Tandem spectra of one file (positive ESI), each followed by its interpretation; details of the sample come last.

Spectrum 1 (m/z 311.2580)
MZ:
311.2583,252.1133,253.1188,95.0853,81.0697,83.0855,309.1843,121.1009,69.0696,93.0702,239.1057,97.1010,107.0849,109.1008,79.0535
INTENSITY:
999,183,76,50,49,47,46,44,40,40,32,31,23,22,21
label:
C19H35O3+ (precursor),-,-,C7H11+,C6H9+,C6H11+,-,C9H13+,C5H9+,C7H9+,-,C7H13+,C8H11+,C8H13+,C6H7+
Ion formula C19H35O3+; adduct and structure open. Retention time: 711 s.

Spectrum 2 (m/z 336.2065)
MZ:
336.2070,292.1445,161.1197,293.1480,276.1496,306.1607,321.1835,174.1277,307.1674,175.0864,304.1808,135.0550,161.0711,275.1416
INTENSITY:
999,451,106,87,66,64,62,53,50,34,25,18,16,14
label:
C21H26N3O+ (precursor),C18H18N3O+ (loss of C3H8),C11H15N+•,-,C18H18N3+ (loss of C3H8O),C19H20N3O+ (loss of C2H6),C20H23N3O+•,C12H16N+,C19H21N3O+•,C10H11N2O+,C20H22N3+ (loss of CH4O),-,-,-
Tentatively CCc1[nH]c(C=C2N=C(c3ccc[nH]3)C=C2OC)c2c1CCCC2C or a related isomer (C21H25N3O, [M+H]+). Class: Pyrroles. Retention time: 712 s.
Ranked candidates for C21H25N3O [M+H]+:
CCc1[nH]c(C=C2N=C(c3ccc[nH]3)C=C2OC)c2c1CCCC2C: 0.17
CCC1CCCc2c(C)[nH]c(C=c3[nH]c(=C4C=CC=N4)cc3OC)c21 (in silico): 0.12
other: 0.71

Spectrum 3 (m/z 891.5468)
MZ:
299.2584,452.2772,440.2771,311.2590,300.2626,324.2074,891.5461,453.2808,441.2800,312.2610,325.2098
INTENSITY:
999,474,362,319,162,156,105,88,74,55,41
Tentative composition C41H76N7O14+. The selected precursor is its M+1 isotope peak. Retention time: 713 s.

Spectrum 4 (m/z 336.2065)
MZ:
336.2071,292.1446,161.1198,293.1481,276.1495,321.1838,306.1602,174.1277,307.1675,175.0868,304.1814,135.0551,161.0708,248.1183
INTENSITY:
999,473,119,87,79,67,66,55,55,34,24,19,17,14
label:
C21H26N3O+ (precursor),C18H18N3O+ (loss of C3H8),C11H15N+•,-,C18H18N3+ (loss of C3H8O),C20H23N3O+•,C19H20N3O+ (loss of C2H6),C12H16N+,C19H21N3O+•,C10H11N2O+,C20H22N3+ (loss of CH4O),C7H7N2O+,-,-
Tentatively CCc1[nH]c(C=C2N=C(c3ccc[nH]3)C=C2OC)c2c1CCCC2C or a related isomer (C21H25N3O, [M+H]+). Class: Pyrroles. Retention time: 713 s.
Ranked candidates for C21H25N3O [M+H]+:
CCc1[nH]c(C=C2N=C(c3ccc[nH]3)C=C2OC)c2c1CCCC2C: 0.17
CCC1CCCc2c(C)[nH]c(C=c3[nH]c(=C4C=CC=N4)cc3OC)c21 (in silico): 0.12
other: 0.71

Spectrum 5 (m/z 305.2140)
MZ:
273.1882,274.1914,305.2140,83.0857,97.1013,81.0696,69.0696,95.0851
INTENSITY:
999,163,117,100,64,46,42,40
Losses from the precursor: CH4O to 273.1882. Formula candidates: C16H33O3S+ (84% of fragment height). The first would be C16H32O3S as [M+H]+. Under C16H33O3S+: assigned ions: 273.1882 C15H29O2S+, 97.1013 C7H13+, 83.0857 C6H11+, 81.0696 C6H9+, 69.0696 C5H9+. Retention time: 714 s.

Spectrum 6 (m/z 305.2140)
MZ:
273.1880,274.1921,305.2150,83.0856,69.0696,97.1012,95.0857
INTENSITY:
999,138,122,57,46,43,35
Losses from the precursor: CH4O to 273.1880. Formula candidates: C16H33O3S+ (78% of fragment height). The first would be C16H32O3S as [M+H]+. Under C16H33O3S+: fragments: 273.1880 C15H29O2S+, 97.1012 C7H13+, 83.0856 C6H11+, 69.0696 C5H9+. Retention time: 715 s.

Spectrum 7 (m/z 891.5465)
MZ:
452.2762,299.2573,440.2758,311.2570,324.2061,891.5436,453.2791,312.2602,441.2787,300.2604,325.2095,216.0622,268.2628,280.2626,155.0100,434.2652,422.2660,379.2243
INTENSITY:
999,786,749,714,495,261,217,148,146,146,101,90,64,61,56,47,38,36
Tentative composition C41H76N7O14+. The selected precursor is its M+1 isotope peak. Retention time: 719 s.

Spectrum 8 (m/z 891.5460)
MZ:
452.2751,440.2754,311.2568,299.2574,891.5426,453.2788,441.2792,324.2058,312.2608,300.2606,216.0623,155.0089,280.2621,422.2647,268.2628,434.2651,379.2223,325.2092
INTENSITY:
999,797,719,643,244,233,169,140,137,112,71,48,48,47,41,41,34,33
Tentative composition C41H76N7O14+. The selected precursor is its M+1 isotope peak. Retention time: 722 s.

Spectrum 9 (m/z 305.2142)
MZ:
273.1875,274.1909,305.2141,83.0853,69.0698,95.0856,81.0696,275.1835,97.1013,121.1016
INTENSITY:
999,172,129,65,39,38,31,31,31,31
Losses from the precursor: CH4O to 273.1875. Formula candidates: C16H33O3S+ (78% of fragment height). The first would be C16H32O3S as [M+H]+. Under C16H33O3S+: fragment formulas: 273.1875 C15H29O2S+, 83.0853 C6H11+. Retention time: 728 s.

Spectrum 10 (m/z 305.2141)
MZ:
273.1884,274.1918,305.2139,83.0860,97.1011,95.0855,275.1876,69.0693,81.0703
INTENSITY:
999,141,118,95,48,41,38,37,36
Losses from the precursor: CH4O to 273.1884. Formula candidates: C16H33O3S+ (77% of fragment height). The first would be C16H32O3S as [M+H]+. Under C16H33O3S+: fragments: 273.1884 C15H29O2S+, 97.1011 C7H13+, 95.0855 C7H11+, 83.0860 C6H11+. Retention time: 729 s.

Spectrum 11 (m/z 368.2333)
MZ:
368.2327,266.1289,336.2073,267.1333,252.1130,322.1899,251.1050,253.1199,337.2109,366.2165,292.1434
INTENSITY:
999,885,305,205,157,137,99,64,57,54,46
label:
C22H30N3O2+ (precursor),C16H16N3O+,C21H26N3O+ (loss of CH4O),-,C15H14N3O+,-,C15H13N3O+•,-,-,-,-
C22H30N3O2+; most likely C22H29N3O2 as [M+H]+. No structure assigned. Retention time: 730 s.
Ranked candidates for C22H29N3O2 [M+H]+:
COC1=CC(c2ccc[nH]2)=NC1=Cc1[nH]c(C)c(CCCCCCO)c1C: 0.09
CCCCCCc1c(C)[nH]c(C=C2N=C(c3ccc[nH]3)C=C2OC)c1OC (in silico): 0.07
other: 0.84

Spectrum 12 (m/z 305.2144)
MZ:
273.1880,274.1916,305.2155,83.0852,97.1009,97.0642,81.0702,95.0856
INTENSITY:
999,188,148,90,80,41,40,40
Losses from the precursor: CH4O to 273.1880. Formula candidates: C16H33O3S+ (76% of fragment height). The first would be C16H32O3S as [M+H]+. Under C16H33O3S+: assigned ions: 273.1880 C15H29O2S+, 97.1009 C7H13+, 97.0642 C6H9O+, 95.0856 C7H11+, 83.0852 C6H11+, 81.0702 C6H9+. Retention time: 730 s.

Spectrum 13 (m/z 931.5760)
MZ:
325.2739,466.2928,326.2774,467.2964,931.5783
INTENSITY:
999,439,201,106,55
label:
C20H37O3+,C22H45NO7P+,-,-,C44H89N2O14P2+ (precursor)
Tentative composition C44H89N2O14P2+. Class: Glycerophospholipids. Retention time: 731 s.

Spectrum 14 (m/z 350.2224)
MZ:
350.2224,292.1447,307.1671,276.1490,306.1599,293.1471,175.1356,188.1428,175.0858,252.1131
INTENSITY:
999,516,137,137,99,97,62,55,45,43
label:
C22H28N3O+ (precursor),C18H18N3O+ (loss of C4H10),C19H21N3O+•,C18H18N3+ (loss of C4H10O),C19H20N3O+ (loss of C3H8),-,C12H17N+•,C13H18N+,C10H11N2O+,C15H14N3O+ (loss of C7H14)
Tentatively CCc1[nH]c(C=C2N=C(c3ccc[nH]3)C=C2OC)c2c1CCCC2CC or a related isomer (C22H27N3O, [M+H]+). Class: Pyrroles. Retention time: 732 s.
Ranked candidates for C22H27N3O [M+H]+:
CCc1[nH]c(C=C2N=C(c3ccc[nH]3)C=C2OC)c2c1CCCC2CC: 0.12
COC1=CC(c2ccc[nH]2)=NC1=Cc1[nH]c(C)c2c1C(C(C)C)CCC2 (in silico): 0.07
other: 0.81

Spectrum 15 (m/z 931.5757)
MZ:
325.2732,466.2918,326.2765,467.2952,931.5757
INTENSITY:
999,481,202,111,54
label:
C20H37O3+,C22H45NO7P+,-,-,C44H89N2O14P2+ (precursor)
Tentative composition C44H89N2O14P2+. Class: Glycerophospholipids. Retention time: 732 s.

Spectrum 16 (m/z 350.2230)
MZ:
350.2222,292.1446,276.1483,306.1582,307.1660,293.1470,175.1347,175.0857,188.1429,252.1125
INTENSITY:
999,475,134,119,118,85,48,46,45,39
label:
C22H28N3O+ (precursor),C18H18N3O+ (loss of C4H10),-,-,-,-,C12H17N+•,C10H11N2O+,C13H18N+,C15H14N3O+ (loss of C7H14)
Tentatively CCc1[nH]c(C=C2N=C(c3ccc[nH]3)C=C2OC)c2c1CCCC2CC or a related isomer (C22H27N3O, [M+H]+). Class: Pyrroles. Retention time: 733 s.
Ranked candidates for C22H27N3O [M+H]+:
CCc1[nH]c(C=C2N=C(c3ccc[nH]3)C=C2OC)c2c1CCCC2CC: 0.12
COC1=CC(c2ccc[nH]2)=NC1=Cc1[nH]c(C)c2c1C(C(C)C)CCC2 (in silico): 0.07
other: 0.81

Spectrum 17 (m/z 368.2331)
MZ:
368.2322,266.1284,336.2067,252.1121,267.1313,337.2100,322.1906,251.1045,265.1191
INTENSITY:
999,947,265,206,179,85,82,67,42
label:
C22H30N3O2+ (precursor),C16H16N3O+,C21H26N3O+ (loss of CH4O),C15H14N3O+,-,-,C20H24N3O+ (loss of C2H6O),-,-
C22H30N3O2+; most likely C22H29N3O2 as [M+H]+. No structure assigned. Retention time: 733 s.
Ranked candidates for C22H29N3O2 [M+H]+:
COC1=CC(c2ccc[nH]2)=NC1=Cc1[nH]c(C)c(CCCCCCO)c1C: 0.09
CCCCCCc1c(C)[nH]c(C=C2N=C(c3ccc[nH]3)C=C2OC)c1OC (in silico): 0.07
other: 0.84

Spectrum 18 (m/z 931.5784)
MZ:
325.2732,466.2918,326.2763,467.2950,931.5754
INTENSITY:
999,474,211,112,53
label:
C20H37O3+,C22H45NO7P+,-,-,C44H89N2O14P2+ (precursor)
Tentative composition C44H89N2O14P2+. Class: Glycerophospholipids. Retention time: 733 s.

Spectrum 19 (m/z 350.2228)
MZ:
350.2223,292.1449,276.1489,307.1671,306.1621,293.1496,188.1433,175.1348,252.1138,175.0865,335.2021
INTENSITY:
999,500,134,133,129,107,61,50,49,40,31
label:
C22H28N3O+ (precursor),C18H18N3O+ (loss of C4H10),C18H18N3+ (loss of C4H10O),C19H21N3O+•,-,-,C13H18N+,C12H17N+•,C15H14N3O+ (loss of C7H14),C10H11N2O+,-
Tentatively CCc1[nH]c(C=C2N=C(c3ccc[nH]3)C=C2OC)c2c1CCCC2CC or a related isomer (C22H27N3O, [M+H]+). Retention time: 734 s.
Ranked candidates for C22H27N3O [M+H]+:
CCc1[nH]c(C=C2N=C(c3ccc[nH]3)C=C2OC)c2c1CCCC2CC: 0.12
COC1=CC(c2ccc[nH]2)=NC1=Cc1[nH]c(C)c2c1C(C(C)C)CCC2 (in silico): 0.07
other: 0.81

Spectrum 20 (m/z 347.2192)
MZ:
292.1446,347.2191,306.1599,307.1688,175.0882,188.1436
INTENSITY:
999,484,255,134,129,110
Ion formula C19H32NaO4+; adduct and structure open. This ion alone may not settle the call. Much of the strong signal is not assigned to this ion. Retention time: 739 s.

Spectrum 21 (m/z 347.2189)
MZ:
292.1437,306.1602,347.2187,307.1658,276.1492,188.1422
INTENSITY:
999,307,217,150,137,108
Ion formula C19H32NaO4+; adduct and structure open. This ion alone may not settle the call. Much of the strong signal is not assigned to this ion. Retention time: 742 s.

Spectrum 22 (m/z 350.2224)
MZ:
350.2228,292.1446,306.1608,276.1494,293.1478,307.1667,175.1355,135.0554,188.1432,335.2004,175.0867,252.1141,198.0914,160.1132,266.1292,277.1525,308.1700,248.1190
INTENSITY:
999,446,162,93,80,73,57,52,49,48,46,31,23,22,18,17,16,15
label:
C22H28N3O+ (precursor),C18H18N3O+ (loss of C4H10),C19H20N3O+ (loss of C3H8),C18H18N3+ (loss of C4H10O),-,-,C12H17N+•,C7H7N2O+,C13H18N+,-,C10H11N2O+,-,C13H12NO+,-,-,-,-,-
Tentatively CCc1[nH]c(C=C2N=C(c3ccc[nH]3)C=C2OC)c2c1CCCC2CC or a related isomer (C22H27N3O, [M+H]+). Retention time: 746 s.
Ranked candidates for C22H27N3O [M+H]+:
CCc1[nH]c(C=C2N=C(c3ccc[nH]3)C=C2OC)c2c1CCCC2CC: 0.12
COC1=CC(c2ccc[nH]2)=NC1=Cc1[nH]c(C)c2c1C(C(C)C)CCC2 (in silico): 0.07
other: 0.81

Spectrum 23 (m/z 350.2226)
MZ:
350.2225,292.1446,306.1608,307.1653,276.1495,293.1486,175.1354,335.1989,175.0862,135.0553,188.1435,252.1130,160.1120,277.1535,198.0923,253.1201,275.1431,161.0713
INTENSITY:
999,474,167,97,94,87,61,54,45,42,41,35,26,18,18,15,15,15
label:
C22H28N3O+ (precursor),C18H18N3O+ (loss of C4H10),C19H20N3O+ (loss of C3H8),-,C18H18N3+ (loss of C4H10O),-,C12H17N+•,C21H25N3O+•,C10H11N2O+,C7H7N2O+,C13H18N+,C15H14N3O+ (loss of C7H14),C11H14N+,-,-,-,-,-
Tentatively CCc1[nH]c(C=C2N=C(c3ccc[nH]3)C=C2OC)c2c1CCCC2CC or a related isomer (C22H27N3O, [M+H]+). Class: Pyrroles. Retention time: 747 s.
Ranked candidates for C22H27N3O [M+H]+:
CCc1[nH]c(C=C2N=C(c3ccc[nH]3)C=C2OC)c2c1CCCC2CC: 0.12
COC1=CC(c2ccc[nH]2)=NC1=Cc1[nH]c(C)c2c1C(C(C)C)CCC2 (in silico): 0.07
other: 0.81

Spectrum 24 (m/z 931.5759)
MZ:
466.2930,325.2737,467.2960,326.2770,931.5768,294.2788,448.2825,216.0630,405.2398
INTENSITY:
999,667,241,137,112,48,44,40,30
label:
C22H45NO7P+,C20H37O3+,-,-,C44H89N2O14P2+ (precursor),C19H36NO+,C22H43NO6P+,-,-
Tentative composition C44H89N2O14P2+. Class: Glycerophospholipids. Retention time: 747 s.

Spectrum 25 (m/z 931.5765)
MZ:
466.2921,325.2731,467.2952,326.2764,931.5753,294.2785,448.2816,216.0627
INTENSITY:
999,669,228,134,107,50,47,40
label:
C22H45NO7P+,C20H37O3+,-,-,C44H89N2O14P2+ (precursor),C19H36NO+,C22H43NO6P+,-
Tentative composition C44H89N2O14P2+. Class: Glycerophospholipids. Retention time: 748 s.

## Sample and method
Sample origin: Pseudoalteromonas
MS platform: impact II
Extract: dried (lyophilized) material
Material: bacterial culture from coral isolate
